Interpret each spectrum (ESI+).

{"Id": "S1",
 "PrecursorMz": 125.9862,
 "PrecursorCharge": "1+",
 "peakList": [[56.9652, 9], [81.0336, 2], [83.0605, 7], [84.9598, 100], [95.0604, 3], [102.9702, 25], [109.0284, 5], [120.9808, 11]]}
Probably not a sample metabolite as such: calcium adduct ion, CaC3H4NO2+. Confidence 0.65. Observed at 25 s.

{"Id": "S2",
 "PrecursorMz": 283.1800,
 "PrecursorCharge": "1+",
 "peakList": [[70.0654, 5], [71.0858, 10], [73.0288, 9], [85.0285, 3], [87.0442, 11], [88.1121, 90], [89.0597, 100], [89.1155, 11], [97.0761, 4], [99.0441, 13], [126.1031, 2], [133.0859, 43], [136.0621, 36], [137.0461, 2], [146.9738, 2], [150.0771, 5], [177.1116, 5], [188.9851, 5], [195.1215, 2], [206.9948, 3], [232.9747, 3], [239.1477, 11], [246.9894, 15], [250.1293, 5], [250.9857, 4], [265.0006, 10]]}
Fragments with one fitting formula: 89.0597 C4H9O2+, 88.1121 C5H14N+, 73.0288 C3H5O2+, 71.0858 C5H11+. Observed at 30 s.

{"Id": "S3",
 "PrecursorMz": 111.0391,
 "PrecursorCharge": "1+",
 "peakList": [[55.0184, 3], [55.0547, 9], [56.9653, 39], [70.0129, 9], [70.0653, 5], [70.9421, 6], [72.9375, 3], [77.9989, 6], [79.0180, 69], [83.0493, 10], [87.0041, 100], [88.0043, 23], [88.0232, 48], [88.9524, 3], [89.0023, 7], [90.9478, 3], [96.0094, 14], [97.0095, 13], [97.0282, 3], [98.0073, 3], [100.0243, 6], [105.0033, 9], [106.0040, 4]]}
No confident match or formula. Observed at 24 s.

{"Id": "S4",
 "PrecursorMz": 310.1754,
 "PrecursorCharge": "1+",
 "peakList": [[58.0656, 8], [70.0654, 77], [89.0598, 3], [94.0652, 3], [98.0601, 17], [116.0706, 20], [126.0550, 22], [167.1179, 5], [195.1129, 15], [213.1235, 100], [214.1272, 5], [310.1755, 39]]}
[M+H]+ of C15H23N3O4; probably Pro-Pro-Pro, O=C(O)C1CCCN1C(=O)C1CCCN1C(=O)C1CCCN1 or a near isomer. Confidence 0.79. Observed at 24 s.
Peak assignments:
- 310.1755 = precursor
- 213.1235 = C10H17N2O3+ loss of C5H7NO
- 195.1129 = C10H15N2O2+
- 167.1179 = C9H15N2O+
- 126.0550 = C6H8NO2+
- 116.0706 = C5H10NO2+
- 98.0601 = C5H8NO+
- 70.0654 = C4H8N+
- 58.0656 = C3H8N+
Structure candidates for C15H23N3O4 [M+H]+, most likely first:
- Pro-Pro-Pro, O=C(O)C1CCCN1C(=O)C1CCCN1C(=O)C1CCCN1 79%
- not listed 21%

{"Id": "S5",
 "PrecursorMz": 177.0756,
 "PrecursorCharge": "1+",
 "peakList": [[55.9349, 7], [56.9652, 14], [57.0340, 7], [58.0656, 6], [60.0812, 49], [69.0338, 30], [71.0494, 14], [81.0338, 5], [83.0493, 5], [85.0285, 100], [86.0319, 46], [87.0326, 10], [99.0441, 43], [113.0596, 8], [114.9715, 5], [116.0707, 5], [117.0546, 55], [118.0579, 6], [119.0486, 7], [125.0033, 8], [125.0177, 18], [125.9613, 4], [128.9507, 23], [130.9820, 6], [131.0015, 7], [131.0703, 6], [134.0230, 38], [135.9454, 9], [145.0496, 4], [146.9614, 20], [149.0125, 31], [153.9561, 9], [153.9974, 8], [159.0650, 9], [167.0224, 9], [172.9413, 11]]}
Ion C7H13O5+, likely [M+H]+ of C7H12O5; structure open. Observed at 27 s.

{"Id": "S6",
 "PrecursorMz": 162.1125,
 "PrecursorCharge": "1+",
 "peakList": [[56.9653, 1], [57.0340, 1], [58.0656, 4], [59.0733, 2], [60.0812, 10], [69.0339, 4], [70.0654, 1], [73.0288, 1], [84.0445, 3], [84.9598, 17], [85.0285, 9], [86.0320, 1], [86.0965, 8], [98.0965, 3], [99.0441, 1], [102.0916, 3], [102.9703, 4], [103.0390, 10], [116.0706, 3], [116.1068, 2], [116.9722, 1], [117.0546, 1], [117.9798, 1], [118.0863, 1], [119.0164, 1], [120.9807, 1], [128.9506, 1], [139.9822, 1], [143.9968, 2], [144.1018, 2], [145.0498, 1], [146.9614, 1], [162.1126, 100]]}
Ion formula C7H16NO3+; adduct and structure open. Confidence 1.00. Observed at 25 s.
Peak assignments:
- 162.1126 = precursor
- 144.1018 = C7H14NO2+ loss of H2O
- 118.0863 = C5H12NO2+ loss of C2H4O
- 117.0546 = C5H9O3+ loss of C2H7N
- 116.1068 = C6H14NO+ loss of CH2O2
- 116.0706 = C5H10NO2+ loss of C2H6O
- 103.0390 = C4H7O3+ loss of C3H9N
- 102.0916 = C5H12NO+ loss of C2H4O2
- 99.0441 = C5H7O2+ loss of C2H9NO
- 98.0965 = C6H12N+ loss of CH2O2 + H2O
- 86.0965 = C5H12N+ loss of C2H4O3
- 85.0285 = C4H5O2+ loss of C3H11NO
- 84.0445 = C4H6NO+ loss of C3H10O2
- 73.0288 = C3H5O2+ loss of C4H11NO
- 70.0654 = C4H8N+ loss of C3H8O3
- 69.0339 = C4H5O+ loss of C3H11NO2
- 60.0812 = C3H10N+
- 58.0656 = C3H8N+
- 57.0340 = C3H5O+

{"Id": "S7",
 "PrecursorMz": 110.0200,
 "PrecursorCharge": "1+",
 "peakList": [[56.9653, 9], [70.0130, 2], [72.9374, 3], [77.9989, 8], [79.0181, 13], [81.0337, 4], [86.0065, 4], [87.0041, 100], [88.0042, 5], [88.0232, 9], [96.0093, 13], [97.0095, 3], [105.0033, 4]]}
Probably not a sample metabolite as such: magnesium adduct ion, MgC2H4N3O+. This scan alone may not settle the call. Confidence 0.89. Observed at 32 s.

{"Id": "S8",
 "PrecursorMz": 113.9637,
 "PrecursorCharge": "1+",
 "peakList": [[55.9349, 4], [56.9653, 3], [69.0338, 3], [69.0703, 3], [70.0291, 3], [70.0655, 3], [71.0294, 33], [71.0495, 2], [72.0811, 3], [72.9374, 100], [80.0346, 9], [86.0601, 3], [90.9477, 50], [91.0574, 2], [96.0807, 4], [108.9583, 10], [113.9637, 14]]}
Probably not a sample metabolite as such: iron adduct ion, FeC2H4NO+. Confidence 0.97. Observed at 28 s.

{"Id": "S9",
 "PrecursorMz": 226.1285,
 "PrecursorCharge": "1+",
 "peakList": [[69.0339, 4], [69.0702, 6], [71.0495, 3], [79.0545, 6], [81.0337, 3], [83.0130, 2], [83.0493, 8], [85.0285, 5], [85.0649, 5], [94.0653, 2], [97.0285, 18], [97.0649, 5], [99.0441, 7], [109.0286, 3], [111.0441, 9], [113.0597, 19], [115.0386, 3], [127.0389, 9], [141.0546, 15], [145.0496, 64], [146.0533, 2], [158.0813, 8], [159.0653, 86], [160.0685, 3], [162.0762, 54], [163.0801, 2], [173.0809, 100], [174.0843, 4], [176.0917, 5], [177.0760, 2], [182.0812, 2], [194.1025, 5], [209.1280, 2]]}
Best ion formula, uncertain: C8H20NO6+. Confidence 0.75. Observed at 22 s.
Peak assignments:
- 194.1025 = C7H16NO5+ loss of CH4O
- 176.0917 = C7H14NO4+ loss of CH6O2
- 173.0809 = C8H13O4+ loss of 2 H2O + NH3
- 162.0762 = C6H12NO4+ loss of C2H8O2
- 159.0653 = C7H11O4+ loss of CH9NO2
- 158.0813 = C7H12NO3+ loss of CH8O3
- 145.0496 = C6H9O4+ loss of C2H11NO2
- 141.0546 = C7H9O3+ loss of CH11NO3
- 127.0389 = C6H7O3+ loss of C2H13NO3
- 113.0597 = C6H9O2+
- 111.0441 = C6H7O2+
- 99.0441 = C5H7O2+
- 97.0649 = C6H9O+
- 97.0285 = C5H5O2+
- 85.0649 = C5H9O+
- 85.0285 = C4H5O2+
- 83.0493 = C5H7O+
- 79.0545 = C6H7+
- 69.0702 = C5H9+
- 69.0339 = C4H5O+
Structure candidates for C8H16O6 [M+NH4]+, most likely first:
- Eleutheroside C, CCOC1OC(CO)C(O)C(O)C1O 14%
- 2-(dimethoxymethyl)-5-(hydroxymethyl)oxolane-2,4-diol, COC(OC)C1(O)CC(O)C(CO)O1 6%
- Viscumitol, COC1C(O)C(O)C(O)C(O)C1OC 6%
- Dambonitol, COC1C(O)C(O)C(O)C(OC)C1O 6%
- Pinpollitol, COC1C(O)C(O)C(OC)C(O)C1O 5%
- not listed 63%

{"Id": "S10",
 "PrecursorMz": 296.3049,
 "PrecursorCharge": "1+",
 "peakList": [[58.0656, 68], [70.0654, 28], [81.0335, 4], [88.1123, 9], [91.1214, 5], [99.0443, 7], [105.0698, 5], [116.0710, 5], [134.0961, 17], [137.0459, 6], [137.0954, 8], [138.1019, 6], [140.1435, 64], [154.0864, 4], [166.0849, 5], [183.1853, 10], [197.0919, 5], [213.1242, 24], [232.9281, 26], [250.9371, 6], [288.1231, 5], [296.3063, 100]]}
Fragments with one fitting formula: 140.1435 C9H18N+, 88.1123 C5H14N+, 70.0654 C4H8N+, 58.0656 C3H8N+. Candidate ion formulas, none certain: C18H38N3+ (score 0.14, explains 56%). Observed at 30 s.

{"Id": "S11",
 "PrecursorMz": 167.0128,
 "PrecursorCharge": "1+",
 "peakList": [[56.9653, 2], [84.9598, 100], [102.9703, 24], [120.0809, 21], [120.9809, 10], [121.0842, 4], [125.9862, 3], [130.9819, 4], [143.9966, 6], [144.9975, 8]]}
Probably not a sample metabolite as such: calcium adduct ion, CaC5H7N2O2+. Confidence 0.86. Observed at 27 s.

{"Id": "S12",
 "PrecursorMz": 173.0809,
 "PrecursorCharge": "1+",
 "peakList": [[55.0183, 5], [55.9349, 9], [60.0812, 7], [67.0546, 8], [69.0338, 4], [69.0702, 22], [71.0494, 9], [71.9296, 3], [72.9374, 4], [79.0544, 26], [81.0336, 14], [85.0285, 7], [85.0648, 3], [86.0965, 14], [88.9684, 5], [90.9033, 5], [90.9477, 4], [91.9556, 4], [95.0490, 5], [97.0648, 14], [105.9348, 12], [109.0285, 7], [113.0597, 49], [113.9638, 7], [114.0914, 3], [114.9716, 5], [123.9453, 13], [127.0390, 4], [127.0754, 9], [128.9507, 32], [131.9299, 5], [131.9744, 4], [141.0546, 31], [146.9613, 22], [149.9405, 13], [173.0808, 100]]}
Precursor loses CH4O to 141.0546, CH2O2 to 127.0754, C2H4O2 to 113.0597. Fragments with one fitting formula: 127.0754 C7H11O2+, 85.0285 C4H5O2+, 81.0336 C5H5O+, 79.0544 C6H7+, 71.0494 C4H7O+, 69.0702 C5H9+, 69.0338 C4H5O+, 67.0546 C5H7+, 55.0183 C3H3O+. Observed at 22 s.

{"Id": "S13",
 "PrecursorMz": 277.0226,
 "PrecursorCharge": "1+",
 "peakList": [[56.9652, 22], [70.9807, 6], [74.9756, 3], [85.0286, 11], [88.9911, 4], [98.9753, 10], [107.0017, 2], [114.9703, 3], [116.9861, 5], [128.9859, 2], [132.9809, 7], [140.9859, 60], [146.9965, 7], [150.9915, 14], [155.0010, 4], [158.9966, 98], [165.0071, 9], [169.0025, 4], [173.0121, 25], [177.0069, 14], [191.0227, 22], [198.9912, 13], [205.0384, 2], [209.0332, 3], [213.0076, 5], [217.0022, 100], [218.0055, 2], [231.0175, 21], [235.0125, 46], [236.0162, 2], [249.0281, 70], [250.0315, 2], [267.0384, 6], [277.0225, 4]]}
Reads as metal adduct ion. Confidence 0.65. Observed at 31 s.

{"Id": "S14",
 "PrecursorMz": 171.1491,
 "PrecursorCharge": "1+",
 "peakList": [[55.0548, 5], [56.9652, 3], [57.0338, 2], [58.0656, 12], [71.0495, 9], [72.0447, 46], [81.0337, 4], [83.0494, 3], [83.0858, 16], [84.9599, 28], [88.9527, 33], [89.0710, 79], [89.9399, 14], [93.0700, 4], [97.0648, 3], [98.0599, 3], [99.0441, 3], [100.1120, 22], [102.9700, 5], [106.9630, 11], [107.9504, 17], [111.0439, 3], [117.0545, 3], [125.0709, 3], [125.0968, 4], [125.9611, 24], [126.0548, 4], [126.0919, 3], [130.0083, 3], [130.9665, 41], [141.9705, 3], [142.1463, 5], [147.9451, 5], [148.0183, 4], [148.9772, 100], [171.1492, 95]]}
Best ion formula, uncertain: C9H19N2O+. Observed at 29 s.

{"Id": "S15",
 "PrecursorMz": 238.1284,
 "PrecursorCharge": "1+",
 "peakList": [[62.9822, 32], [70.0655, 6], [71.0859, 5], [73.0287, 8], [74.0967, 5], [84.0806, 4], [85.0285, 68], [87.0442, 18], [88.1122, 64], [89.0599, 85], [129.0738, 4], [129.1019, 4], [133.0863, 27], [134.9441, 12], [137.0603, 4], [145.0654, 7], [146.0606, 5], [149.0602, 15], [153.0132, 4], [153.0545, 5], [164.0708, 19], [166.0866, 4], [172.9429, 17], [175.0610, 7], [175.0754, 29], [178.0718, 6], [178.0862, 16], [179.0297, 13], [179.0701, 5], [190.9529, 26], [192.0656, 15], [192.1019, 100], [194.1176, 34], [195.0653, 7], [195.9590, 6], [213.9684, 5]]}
Best ion formula, uncertain: C9H20NO6+. This ion alone may not settle the call. Observed at 27 s.

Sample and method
Source given for the study: environmental samples
Instrument: Q Exactive
Preparation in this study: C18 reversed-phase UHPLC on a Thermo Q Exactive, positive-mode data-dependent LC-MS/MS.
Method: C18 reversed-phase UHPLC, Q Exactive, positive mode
Title: EMP 500 Metabolomics
